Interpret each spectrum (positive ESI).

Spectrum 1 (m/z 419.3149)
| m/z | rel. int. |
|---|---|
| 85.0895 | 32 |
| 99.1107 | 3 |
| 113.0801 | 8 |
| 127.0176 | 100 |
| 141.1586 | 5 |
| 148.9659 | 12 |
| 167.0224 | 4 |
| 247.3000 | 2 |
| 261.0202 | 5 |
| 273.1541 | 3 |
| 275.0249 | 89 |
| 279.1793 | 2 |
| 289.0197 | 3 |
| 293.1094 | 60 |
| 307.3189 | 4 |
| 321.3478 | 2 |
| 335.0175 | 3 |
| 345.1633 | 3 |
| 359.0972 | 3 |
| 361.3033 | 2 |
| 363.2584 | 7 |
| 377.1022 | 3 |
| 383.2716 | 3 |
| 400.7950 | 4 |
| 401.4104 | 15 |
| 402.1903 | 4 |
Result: Best ion formula, uncertain: C26H43O4+. Some main peaks are unassigned, so the spectrum may be mixed. Retention time: 13.1 min.

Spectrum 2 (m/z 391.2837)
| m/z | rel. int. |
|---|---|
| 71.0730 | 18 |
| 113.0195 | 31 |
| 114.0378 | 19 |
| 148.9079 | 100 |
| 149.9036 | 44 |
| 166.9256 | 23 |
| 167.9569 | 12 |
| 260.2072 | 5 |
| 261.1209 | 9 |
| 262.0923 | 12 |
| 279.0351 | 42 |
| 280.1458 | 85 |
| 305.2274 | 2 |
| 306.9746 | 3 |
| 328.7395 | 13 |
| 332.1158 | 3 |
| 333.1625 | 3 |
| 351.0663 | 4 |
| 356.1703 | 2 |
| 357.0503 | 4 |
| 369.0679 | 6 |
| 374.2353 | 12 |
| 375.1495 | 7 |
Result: Best ion formula, uncertain: C24H39O4+. A better scan would help confirm this. Some main peaks are unassigned, so the spectrum may be mixed. Retention time: 12.5 min.

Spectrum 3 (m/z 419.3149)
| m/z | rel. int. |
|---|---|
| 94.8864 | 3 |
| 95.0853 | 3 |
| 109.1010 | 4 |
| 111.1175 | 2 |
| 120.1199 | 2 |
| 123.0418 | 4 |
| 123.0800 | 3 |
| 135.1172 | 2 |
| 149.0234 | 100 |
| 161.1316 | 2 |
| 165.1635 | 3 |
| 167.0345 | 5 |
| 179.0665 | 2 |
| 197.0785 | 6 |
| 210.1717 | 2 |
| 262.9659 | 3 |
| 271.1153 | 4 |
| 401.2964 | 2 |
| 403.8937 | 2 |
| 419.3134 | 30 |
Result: Assigned ions: 167.0345 C8H7O4+, 149.0234 C8H5O3+. Tentatively Diisononyl phthalate, CC(C)CCCCCCOC(=O)c1ccccc1C(=O)OCCCCCCC(C)C or a related isomer (C26H42O4, [M+H]+). Class: Benzene and substituted derivatives. Retention time: 13.1 min.
Structure candidates for C26H42O4 [M+H]+, most likely first: Diisononyl phthalate, CC(C)CCCCCCOC(=O)c1ccccc1C(=O)OCCCCCCC(C)C: 0.61 | Octyl decyl phthalate, CCCCCCCCCCOC(=O)c1ccccc1C(=O)OCCCCCCCC: 0.03 | Dinonyl phthalate, CCCCCCCCCOC(=O)c1ccccc1C(=O)OCCCCCCCCC: 0.03 | none of these: 0.33

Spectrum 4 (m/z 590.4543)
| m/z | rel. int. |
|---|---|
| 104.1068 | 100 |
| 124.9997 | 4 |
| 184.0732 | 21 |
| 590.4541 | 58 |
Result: Fragment formulas: 184.0732 C5H15NO4P+, 104.1068 C5H14NO+. A weak lead: LPC O-24:2, C32H64NO6P, [M+H]+. Retention time: 12.7 min.

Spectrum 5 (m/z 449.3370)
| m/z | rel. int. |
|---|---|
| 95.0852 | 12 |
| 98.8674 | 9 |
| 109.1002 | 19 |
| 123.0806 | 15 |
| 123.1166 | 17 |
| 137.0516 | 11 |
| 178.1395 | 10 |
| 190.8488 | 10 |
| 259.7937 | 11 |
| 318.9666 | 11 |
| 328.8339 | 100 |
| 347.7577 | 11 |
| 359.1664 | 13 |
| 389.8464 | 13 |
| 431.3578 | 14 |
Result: Best ion formula, uncertain: C26H45N2O4+. A better scan would help confirm this. Retention time: 12.9 min.

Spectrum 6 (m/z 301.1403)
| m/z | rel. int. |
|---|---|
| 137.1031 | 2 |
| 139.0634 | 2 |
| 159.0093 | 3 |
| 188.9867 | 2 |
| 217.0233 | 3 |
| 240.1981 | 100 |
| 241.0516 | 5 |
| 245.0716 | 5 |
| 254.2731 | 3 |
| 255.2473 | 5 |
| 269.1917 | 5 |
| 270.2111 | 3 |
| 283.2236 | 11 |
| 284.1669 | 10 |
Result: Composition C16H22NaO4+; not identified further. Another ion of the same compound would help confirm this. Retention time: 13.1 min.

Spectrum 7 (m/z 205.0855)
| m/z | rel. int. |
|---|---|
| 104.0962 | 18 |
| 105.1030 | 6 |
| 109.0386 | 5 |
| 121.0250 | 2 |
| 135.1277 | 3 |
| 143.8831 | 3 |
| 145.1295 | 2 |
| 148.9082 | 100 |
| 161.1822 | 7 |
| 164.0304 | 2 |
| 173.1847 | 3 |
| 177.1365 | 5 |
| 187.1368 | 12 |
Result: Best ion formula, uncertain: C12H13O3+. A better scan would help confirm this. Some main peaks are unassigned, so the spectrum may be mixed. Retention time: 13.0 min.

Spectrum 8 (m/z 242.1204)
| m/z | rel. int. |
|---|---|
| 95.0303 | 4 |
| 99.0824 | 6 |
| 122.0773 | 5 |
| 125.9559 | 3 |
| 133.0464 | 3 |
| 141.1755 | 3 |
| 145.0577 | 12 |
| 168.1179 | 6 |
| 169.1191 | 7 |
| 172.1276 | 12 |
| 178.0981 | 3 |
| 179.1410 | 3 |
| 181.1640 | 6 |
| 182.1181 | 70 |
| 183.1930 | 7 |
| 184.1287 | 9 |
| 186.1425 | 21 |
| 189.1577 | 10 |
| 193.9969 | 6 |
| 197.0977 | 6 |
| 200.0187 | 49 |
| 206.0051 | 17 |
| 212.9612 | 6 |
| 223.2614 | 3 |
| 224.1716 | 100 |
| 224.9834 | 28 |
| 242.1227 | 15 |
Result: Best ion formula, uncertain: C12H20NO2S+. A better scan would help confirm this. Some main peaks are unassigned, so the spectrum may be mixed. Retention time: 12.7 min.

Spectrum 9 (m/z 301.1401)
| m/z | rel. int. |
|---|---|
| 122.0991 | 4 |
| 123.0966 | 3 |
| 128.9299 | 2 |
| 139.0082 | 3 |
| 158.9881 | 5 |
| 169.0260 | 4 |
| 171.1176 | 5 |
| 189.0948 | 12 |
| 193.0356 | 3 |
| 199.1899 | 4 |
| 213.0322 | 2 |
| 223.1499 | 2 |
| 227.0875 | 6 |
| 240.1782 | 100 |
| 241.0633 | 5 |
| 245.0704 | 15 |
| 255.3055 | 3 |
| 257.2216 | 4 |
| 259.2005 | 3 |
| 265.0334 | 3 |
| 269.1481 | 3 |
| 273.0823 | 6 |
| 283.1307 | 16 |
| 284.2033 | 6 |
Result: Neutral losses: H2O to 283.1307. Best ion formula, uncertain: C16H22NaO4+. A better scan would help confirm this. Retention time: 12.6 min.

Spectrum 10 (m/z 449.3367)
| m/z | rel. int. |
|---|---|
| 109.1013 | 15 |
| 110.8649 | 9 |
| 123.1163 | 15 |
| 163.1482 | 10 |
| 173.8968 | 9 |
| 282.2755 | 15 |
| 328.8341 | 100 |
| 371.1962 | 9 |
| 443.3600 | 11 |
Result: Best ion formula, uncertain: C26H45N2O4+. A better scan would help confirm this. Retention time: 12.6 min.

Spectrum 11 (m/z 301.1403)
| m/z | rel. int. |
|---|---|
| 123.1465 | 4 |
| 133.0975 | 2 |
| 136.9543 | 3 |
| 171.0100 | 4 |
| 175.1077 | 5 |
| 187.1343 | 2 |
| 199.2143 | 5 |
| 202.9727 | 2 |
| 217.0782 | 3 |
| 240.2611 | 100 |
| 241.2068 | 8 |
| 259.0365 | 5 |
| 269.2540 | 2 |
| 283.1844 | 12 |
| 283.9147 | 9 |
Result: Composition C16H22NaO4+; not identified further. Another ion of the same compound would help confirm this. Retention time: 12.9 min.

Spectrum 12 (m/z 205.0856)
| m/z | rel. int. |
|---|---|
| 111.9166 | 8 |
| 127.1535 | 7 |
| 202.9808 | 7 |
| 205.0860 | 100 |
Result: Best ion formula, uncertain: C12H13O3+. Retention time: 12.7 min.

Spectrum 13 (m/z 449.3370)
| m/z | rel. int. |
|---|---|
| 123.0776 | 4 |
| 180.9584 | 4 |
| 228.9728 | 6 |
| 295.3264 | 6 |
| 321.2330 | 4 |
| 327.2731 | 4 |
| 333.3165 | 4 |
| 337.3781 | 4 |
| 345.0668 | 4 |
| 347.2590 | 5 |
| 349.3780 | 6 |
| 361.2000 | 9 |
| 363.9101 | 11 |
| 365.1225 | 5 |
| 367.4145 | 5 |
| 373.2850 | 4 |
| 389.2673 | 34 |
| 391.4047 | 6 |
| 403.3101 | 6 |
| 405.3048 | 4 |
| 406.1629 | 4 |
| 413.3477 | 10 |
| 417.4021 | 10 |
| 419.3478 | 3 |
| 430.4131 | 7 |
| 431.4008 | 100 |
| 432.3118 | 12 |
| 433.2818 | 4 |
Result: Neutral losses: NH3 to 432.3118. Best ion formula, uncertain: C26H45N2O4+. A better scan would help confirm this. Some main peaks are unassigned, so the spectrum may be mixed. Retention time: 12.9 min.

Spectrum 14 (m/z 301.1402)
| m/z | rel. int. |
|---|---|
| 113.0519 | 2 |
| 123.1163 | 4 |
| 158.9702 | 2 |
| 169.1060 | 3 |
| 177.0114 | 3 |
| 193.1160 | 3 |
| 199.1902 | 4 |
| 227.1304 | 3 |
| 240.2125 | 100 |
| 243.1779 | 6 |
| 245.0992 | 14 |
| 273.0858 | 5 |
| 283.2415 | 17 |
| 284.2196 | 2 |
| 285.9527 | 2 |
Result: Best ion formula, uncertain: C16H22NaO4+. A better scan would help confirm this. Retention time: 12.5 min.

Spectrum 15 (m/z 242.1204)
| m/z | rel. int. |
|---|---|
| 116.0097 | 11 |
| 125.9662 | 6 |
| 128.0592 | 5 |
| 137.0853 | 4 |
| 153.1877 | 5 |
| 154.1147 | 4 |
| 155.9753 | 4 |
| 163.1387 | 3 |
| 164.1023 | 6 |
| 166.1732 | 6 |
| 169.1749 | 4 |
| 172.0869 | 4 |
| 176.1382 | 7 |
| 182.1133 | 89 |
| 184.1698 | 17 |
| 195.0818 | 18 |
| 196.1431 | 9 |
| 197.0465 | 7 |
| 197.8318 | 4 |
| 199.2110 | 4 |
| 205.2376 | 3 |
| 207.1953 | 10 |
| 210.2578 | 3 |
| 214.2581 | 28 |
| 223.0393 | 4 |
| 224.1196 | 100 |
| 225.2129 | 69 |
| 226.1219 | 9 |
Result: Best ion formula, uncertain: C12H20NO2S+. A better scan would help confirm this. Some main peaks are unassigned, so the spectrum may be mixed. Retention time: 13.1 min.

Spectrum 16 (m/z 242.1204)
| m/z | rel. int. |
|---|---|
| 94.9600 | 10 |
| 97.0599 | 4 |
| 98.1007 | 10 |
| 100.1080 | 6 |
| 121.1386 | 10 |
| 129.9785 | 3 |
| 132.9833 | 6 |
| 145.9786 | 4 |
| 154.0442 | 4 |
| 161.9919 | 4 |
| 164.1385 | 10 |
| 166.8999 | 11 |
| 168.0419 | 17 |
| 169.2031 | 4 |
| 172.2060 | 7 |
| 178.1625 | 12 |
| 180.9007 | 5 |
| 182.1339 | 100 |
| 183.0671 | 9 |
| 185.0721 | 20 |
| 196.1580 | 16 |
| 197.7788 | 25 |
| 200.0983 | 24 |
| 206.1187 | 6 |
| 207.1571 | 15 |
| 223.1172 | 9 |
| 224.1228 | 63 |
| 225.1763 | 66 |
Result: Best ion formula, uncertain: C12H20NO2S+. A better scan would help confirm this. Some main peaks are unassigned, so the spectrum may be mixed. Retention time: 12.9 min.

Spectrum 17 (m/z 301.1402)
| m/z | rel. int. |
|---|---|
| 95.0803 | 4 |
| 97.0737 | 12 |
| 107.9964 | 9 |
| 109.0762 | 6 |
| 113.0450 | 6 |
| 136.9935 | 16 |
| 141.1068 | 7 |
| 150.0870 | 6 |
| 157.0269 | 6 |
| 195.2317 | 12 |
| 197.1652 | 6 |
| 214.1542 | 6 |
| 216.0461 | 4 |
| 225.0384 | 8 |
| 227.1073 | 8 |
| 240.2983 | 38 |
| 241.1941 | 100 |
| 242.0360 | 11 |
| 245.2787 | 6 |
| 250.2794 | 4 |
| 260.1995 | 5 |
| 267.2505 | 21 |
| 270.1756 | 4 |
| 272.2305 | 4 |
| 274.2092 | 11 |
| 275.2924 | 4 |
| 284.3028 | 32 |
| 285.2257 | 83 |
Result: Best ion formula, uncertain: C16H22NaO4+. A better scan would help confirm this. Some main peaks are unassigned, so the spectrum may be mixed. Retention time: 12.4 min.

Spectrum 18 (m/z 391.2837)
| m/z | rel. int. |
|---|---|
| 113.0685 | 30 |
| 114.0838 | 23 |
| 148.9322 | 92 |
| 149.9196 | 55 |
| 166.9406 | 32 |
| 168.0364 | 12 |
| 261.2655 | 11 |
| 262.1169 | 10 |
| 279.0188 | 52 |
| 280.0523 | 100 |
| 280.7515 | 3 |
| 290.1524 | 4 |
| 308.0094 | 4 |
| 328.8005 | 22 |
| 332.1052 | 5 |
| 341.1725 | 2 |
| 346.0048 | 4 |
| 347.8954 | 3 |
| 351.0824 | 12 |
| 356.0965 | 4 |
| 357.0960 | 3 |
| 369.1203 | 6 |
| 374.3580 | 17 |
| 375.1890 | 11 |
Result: Best ion formula, uncertain: C24H39O4+. A better scan would help confirm this. Some main peaks are unassigned, so the spectrum may be mixed. Retention time: 12.9 min.

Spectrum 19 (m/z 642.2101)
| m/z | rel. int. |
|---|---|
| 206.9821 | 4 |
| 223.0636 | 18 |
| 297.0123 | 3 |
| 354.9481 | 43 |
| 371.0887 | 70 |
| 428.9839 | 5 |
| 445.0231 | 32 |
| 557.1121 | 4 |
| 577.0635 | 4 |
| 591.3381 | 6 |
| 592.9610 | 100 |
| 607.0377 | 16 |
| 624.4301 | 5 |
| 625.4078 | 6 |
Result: Reads as siloxane background ion. A better scan would help confirm this. Retention time: 13.2 min.

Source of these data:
Acquired on: LTQ Velos ETD
Run type: pooled QC
Method: LC-MS/MS lipidomics positive mode
Study: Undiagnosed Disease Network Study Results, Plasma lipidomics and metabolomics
